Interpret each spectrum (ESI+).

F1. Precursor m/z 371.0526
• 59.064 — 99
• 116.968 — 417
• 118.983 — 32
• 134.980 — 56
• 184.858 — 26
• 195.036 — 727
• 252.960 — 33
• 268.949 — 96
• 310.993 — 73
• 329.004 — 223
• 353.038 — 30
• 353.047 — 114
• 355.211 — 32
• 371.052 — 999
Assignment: Reads as metal adduct ion. Eluted at 333 s.

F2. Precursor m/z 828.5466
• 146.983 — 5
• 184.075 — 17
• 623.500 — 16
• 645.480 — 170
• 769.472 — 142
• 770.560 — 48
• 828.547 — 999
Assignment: Ion C46H80NNaO8P+, likely [M+Na]+ of C46H80NO8P; structure open. Eluted at 360 s.

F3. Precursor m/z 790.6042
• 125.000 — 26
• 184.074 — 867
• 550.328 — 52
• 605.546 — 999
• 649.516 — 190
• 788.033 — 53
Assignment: Tentative composition C45H86NNaO6P+. This ion alone may not settle the call. Eluted at 388 s.
Annotated peaks: 550.328 C28H50NNaO6P+

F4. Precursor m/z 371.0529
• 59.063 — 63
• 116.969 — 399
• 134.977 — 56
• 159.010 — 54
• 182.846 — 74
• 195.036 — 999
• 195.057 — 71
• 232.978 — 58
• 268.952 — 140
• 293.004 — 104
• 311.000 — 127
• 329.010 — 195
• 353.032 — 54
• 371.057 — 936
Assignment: Reads as metal adduct ion. Eluted at 496 s.

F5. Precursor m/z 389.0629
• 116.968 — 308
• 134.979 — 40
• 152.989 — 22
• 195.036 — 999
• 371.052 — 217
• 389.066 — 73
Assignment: Possibly a dimer of the ion at 195.036. Eluted at 522 s.

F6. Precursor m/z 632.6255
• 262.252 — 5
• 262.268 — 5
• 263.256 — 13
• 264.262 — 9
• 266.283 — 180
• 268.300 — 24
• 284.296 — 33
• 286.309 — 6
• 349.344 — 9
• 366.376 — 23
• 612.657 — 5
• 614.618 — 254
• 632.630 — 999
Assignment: The ion is C42H82NO2+. Eluted at 522 s.

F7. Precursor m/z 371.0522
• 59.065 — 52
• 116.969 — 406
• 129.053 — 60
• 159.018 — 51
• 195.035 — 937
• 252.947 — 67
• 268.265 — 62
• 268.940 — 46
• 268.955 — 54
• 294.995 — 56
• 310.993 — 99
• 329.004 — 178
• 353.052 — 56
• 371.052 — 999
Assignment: Reads as metal adduct ion. Eluted at 526 s.

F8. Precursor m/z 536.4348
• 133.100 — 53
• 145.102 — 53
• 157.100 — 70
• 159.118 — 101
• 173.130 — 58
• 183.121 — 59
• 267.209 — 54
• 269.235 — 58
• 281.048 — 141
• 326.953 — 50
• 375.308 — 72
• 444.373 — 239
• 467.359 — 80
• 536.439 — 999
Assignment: Low-mass fragments fit 145.102 C11H13+. Eluted at 582 s.

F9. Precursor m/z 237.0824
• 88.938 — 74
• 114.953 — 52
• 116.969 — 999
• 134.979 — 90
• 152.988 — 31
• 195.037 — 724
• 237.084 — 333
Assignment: Probably not a sample metabolite as such: calcium adduct ion, CaC8H21O3S+. Eluted at 593 s.

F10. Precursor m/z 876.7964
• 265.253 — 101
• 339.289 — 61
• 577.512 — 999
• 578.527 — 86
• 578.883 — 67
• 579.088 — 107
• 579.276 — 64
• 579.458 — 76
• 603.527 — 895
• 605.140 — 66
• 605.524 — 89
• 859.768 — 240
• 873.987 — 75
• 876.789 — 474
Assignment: The ion is C55H106NO6+. A better scan would help confirm this. Eluted at 637 s.

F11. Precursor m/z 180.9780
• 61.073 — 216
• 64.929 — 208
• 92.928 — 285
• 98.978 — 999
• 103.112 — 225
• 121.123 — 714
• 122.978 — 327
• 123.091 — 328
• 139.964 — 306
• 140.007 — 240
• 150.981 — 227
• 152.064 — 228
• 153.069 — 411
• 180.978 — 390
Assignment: Reads as inorganic or metal-containing ion. A better scan would help confirm this. Eluted at 677 s.

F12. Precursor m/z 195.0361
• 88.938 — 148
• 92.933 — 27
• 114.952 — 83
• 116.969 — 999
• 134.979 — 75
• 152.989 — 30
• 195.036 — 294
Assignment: Reads as inorganic or metal-containing ion. Eluted at 680 s.

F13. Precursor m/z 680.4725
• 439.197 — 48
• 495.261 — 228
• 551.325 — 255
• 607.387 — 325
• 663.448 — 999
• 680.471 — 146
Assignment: Ranked ion formulas (unconfirmed): C38H66NO9+, score 0.21. Eluted at 1016 s.

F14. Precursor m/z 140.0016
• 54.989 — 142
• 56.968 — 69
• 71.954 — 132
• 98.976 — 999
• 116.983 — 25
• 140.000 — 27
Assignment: Reads as inorganic or metal-containing ion. Eluted at 1083 s.

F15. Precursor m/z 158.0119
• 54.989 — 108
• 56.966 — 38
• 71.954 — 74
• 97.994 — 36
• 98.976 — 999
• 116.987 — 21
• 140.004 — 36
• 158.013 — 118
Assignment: Reads as inorganic or metal-containing ion. Eluted at 1083 s.

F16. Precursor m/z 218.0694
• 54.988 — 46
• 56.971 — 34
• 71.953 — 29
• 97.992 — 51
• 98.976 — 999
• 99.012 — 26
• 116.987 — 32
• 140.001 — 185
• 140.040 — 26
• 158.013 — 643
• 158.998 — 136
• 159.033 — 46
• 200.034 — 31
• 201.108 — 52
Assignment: Probably not a sample metabolite as such: calcium adduct ion, CaC7H16NO4+. Eluted at 1084 s.

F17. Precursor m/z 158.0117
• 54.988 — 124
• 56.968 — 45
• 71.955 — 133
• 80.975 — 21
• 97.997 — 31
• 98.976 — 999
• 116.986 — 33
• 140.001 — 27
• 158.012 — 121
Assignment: Reads as inorganic or metal-containing ion. Eluted at 1093 s.

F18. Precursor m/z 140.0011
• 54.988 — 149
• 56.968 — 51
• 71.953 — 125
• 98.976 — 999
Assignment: Reads as inorganic or metal-containing ion. Eluted at 1095 s.

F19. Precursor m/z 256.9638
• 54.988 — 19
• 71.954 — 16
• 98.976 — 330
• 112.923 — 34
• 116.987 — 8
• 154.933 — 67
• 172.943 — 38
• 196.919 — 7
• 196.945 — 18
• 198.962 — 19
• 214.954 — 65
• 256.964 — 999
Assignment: Reads as inorganic or metal-containing ion. Eluted at 1097 s.

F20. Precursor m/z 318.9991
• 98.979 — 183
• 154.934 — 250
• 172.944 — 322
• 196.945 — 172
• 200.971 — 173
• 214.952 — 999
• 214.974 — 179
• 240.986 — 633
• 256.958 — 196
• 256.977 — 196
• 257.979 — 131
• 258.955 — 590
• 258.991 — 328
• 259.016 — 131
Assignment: Reads as inorganic or metal-containing ion. A better scan would help confirm this. Eluted at 1104 s.

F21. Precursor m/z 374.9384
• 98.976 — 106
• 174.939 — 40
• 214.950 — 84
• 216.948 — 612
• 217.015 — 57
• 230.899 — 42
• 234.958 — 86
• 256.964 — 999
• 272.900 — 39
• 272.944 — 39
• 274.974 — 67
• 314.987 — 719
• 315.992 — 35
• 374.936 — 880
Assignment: Reads as inorganic or metal-containing ion. Eluted at 1104 s.

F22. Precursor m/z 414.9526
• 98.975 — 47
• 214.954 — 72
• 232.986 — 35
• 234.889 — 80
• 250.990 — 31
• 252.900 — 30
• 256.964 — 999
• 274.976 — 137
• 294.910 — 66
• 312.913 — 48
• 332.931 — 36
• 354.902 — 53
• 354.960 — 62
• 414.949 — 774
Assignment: Reads as inorganic or metal-containing ion. Eluted at 1105 s.

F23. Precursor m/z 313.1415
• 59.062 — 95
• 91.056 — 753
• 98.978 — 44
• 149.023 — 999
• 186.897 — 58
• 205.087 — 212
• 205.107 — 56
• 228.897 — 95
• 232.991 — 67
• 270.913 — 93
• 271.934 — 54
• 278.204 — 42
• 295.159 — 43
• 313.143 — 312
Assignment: [M+H]+ of C19H20O4; probably Benzyl butyl phthalate, CCCCOC(=O)c1ccccc1C(=O)OCc1ccccc1 or a near isomer. Likely class: Benzene and substituted derivatives. A better scan would help confirm this. Eluted at 1110 s.
Annotated peaks: 313.143 precursor | 205.087 C12H13O3+ | 149.023 C8H5O3+
Structure candidates for C19H20O4 [M+H]+, most likely first: Benzyl butyl phthalate, CCCCOC(=O)c1ccccc1C(=O)OCc1ccccc1: 0.80 | not listed: 0.20

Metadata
Species: Homo sapiens
Method: positive mode QTOF
Clinical group: healthy control
Material: fasted plasma
Data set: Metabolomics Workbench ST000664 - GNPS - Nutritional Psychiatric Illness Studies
